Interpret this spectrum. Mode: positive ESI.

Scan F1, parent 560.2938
102.055 15 C4H8NO2+
120.081 10
129.102 12
132.102 28 C6H14NO2+
173.129 14 C8H17N2O2+
187.072 24 C7H11N2O4+
197.129 11 C10H17N2O2+
201.124 100 C9H17N2O3+
229.119 68 C10H17N2O4+
243.135 11 C11H19N2O4+
315.131 15 C12H19N4O6+
330.167 11 C14H24N3O6+
358.162 30 C15H24N3O7+
390.203 11
-> Tentative composition C24H42N5O10+. The call may need more than this one scan. Confidence 0.55. Elutes at 164 s.

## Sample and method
Species: Bacillus sp. BK100
Mass spectrometer: Q Exactive
Run details: medium: R2A; material: culture supernatant; method: C18 reverse phase, positive mode, Q Exactive; extract: methanol-water (1:1); strain: Bacillus sp. BK100
Title: Populus trees 153 microbial isolates
MassIVE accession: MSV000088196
